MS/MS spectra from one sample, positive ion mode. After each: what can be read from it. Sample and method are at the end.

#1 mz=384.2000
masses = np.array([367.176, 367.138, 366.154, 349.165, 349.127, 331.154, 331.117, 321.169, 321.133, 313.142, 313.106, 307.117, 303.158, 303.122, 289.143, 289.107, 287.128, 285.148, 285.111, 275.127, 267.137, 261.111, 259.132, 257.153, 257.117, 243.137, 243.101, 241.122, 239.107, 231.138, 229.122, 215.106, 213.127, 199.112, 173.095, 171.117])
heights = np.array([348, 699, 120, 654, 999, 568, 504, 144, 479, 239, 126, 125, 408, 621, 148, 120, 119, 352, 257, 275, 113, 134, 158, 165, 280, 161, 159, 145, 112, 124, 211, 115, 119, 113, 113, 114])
Peaks explained: 349.165 C19H25O6+, 303.122 C17H19O5+. Ion C19H30NO7+, likely [M+NH4]+ of C19H26O7; structure open. tR 286 s.

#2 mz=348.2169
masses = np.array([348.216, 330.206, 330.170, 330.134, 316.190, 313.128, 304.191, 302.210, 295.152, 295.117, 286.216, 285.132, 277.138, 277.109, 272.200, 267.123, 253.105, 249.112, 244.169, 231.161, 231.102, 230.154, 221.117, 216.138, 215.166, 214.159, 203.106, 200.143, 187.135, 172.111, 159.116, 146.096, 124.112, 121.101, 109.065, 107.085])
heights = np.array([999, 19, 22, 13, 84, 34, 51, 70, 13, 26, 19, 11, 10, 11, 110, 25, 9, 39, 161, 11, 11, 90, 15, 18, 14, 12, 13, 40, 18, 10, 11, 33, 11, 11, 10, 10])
Precursor loses H2O to 330.206, CH4O to 316.190, CH2O2 to 302.210. Ion formula C20H30NO4+; adduct and structure open. A better scan would help confirm this. tR 286 s.

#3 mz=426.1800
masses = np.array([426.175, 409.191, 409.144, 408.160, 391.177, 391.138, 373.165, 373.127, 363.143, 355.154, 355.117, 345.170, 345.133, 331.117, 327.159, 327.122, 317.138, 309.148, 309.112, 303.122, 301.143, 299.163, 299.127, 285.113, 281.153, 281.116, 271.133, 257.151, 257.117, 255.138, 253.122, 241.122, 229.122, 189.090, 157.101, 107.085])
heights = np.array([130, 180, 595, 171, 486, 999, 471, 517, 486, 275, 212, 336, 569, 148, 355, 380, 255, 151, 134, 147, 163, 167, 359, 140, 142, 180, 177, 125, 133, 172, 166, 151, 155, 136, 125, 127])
Small ions: 157.101 C12H13+, 107.085 C8H11+. No formula scored well. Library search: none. tR 286 s.

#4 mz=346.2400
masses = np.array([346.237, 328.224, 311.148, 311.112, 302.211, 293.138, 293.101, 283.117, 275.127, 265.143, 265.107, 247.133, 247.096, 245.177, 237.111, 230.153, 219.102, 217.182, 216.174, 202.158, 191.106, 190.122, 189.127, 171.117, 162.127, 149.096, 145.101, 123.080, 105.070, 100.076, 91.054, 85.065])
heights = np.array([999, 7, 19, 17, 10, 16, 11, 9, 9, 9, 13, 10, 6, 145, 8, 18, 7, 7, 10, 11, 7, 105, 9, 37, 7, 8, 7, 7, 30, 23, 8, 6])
Fragments: 190.122 C12H16NO+, 171.117 C13H15+, 105.070 C8H9+, 100.076 C5H10NO+. Ion formula probably C21H32NO3+. tR 287 s.

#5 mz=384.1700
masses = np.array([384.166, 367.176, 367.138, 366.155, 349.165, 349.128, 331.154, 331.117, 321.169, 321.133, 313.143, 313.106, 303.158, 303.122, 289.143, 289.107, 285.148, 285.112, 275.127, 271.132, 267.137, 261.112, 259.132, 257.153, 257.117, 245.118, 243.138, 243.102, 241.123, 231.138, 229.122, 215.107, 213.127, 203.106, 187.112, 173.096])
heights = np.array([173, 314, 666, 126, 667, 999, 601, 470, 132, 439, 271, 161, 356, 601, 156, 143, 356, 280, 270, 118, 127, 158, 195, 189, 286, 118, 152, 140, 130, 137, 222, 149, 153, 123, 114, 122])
Likely metal adduct ion. tR 287 s.

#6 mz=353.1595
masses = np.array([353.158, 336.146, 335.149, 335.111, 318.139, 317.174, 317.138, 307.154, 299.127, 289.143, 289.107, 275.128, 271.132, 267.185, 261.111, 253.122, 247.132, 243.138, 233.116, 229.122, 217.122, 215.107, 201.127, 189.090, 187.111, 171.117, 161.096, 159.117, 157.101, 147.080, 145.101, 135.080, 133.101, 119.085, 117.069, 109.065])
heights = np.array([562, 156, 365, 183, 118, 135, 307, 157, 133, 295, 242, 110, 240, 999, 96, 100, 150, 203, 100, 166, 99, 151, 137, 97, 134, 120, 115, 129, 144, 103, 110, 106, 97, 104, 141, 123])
Precursor loses H2O to 335.149, 2 H2O to 317.138, CH2O2 to 307.154, CH2O2 + H2O to 289.143. Fragment formulas: 335.149 C18H23O6+, 317.138 C18H21O5+, 289.143 C17H21O4+, 289.107 C16H17O5+. Ion C18H25O7+, likely [M+H]+ of C18H24O7; structure open. tR 290 s.

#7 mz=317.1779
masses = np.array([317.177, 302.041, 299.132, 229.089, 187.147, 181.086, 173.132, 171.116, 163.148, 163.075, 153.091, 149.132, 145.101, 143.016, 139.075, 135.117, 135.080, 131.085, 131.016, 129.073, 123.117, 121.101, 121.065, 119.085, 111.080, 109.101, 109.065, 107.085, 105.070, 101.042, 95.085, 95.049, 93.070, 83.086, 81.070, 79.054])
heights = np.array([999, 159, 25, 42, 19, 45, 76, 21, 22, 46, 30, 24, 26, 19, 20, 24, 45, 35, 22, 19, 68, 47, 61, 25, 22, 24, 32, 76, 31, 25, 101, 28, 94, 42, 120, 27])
Small ions: 95.085 C7H11+, 93.070 C7H9+, 81.070 C6H9+. No formula scored well. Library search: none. tR 291 s.

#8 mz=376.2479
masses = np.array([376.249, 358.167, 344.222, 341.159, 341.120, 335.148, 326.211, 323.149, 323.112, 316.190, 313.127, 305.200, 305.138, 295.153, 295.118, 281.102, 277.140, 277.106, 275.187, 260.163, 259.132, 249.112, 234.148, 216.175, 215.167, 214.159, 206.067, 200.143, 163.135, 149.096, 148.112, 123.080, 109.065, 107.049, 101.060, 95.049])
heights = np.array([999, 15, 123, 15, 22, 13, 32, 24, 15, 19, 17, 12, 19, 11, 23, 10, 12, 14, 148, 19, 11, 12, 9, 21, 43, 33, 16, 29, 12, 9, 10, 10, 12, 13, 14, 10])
Precursor loses CH4O to 344.222. Assigned ions: 344.222 C21H30NO3+, 326.211 C21H28NO2+, 214.159 C15H20N+. Ion C22H34NO4+, likely [M+H]+ of C22H33NO4; structure open. tR 291 s.

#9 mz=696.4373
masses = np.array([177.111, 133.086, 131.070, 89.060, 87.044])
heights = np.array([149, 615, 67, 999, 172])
Fragments: 133.086 C6H13O3+, 89.060 C4H9O2+, 87.044 C4H7O2+. [M+NH4]+ of C30H62O16, probably HO-PEG15-OH, OCCOCCOCCOCCOCCOCCOCCOCCOCCOCCOCCOCCOCCOCCOCCO. Likely class: Organooxygen compounds. tR 291 s.
Chance of each structure for C30H62O16 [M+NH4]+: 0.89 HO-PEG15-OH, OCCOCCOCCOCCOCCOCCOCCOCCOCCOCCOCCOCCOCCOCCOCCO; 0.11 not listed

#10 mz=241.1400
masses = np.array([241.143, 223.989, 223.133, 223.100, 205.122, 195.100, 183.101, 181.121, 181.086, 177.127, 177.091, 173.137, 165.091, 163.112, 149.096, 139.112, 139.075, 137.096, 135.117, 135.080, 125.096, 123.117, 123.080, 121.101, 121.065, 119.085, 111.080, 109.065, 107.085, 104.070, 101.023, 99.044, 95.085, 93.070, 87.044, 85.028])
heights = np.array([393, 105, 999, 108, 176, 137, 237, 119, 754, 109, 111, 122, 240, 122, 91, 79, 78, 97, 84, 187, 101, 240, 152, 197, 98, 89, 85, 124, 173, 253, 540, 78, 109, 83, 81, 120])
Small ions: 165.091 C10H13O2+, 104.070 C4H10NO2+, 87.044 C4H7O2+. No formula scored well. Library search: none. tR 293 s.

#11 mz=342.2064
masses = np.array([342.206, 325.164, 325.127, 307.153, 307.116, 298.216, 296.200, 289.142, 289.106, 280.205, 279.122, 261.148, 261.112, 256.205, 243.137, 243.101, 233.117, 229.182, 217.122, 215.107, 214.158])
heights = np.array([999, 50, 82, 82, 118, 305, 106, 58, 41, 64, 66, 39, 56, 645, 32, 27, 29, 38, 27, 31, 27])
Precursor loses CO2 to 298.216, CH2O2 to 296.200, C3H2O3 to 256.205. Fragment formulas: 298.216 C20H28NO+, 296.200 C20H26NO+, 280.205 C20H26N+, 261.148 C16H21O3+, 256.205 C18H26N+, 243.137 C16H19O2+. Ion formula probably C21H28NO3+. tR 293 s.

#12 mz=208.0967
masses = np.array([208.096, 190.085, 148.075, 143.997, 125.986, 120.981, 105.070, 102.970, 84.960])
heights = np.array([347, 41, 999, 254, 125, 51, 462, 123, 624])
Precursor loses C2H4O2 to 148.075. Peaks explained: 148.075 C9H10NO+, 105.070 C8H9+. Ion C11H14NO3+, likely [M+H]+ of C11H13NO3; structure open. tR 295 s.

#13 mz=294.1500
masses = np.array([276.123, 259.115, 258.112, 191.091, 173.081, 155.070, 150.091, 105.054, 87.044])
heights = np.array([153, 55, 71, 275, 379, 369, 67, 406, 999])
Small ions: 150.091 C9H12NO+, 105.054 C4H9O3+, 87.044 C4H7O2+. No formula scored well. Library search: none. tR 296 s.

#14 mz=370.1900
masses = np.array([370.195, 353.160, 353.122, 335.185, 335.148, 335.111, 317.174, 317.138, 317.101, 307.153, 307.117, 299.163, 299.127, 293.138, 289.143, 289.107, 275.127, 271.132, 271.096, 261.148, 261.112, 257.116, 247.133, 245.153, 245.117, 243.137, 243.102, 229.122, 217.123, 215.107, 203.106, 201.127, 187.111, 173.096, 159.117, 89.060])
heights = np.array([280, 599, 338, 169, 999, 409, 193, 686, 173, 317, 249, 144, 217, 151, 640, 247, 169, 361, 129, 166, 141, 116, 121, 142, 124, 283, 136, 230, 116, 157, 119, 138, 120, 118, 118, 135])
Reads as calcium adduct ion (CaC17H32NO5+). tR 297 s.

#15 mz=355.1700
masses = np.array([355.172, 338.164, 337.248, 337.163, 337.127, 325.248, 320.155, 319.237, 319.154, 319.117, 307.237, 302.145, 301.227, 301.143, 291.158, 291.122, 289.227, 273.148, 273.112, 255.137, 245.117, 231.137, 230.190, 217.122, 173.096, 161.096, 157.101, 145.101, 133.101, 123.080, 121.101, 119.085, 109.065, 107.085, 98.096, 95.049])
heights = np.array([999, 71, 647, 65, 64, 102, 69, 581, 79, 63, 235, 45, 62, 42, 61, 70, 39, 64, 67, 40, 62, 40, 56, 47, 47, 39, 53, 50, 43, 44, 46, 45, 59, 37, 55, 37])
Ion formula probably C12H24N6NaO5+. Another ion of the same compound would help confirm this. tR 297 s.

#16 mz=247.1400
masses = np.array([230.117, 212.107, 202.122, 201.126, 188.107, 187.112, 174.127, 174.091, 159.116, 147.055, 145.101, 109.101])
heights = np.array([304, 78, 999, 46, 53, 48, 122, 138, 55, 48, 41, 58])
Small ions: 174.127 C12H16N+, 109.101 C8H13+. No formula scored well. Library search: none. tR 298 s.
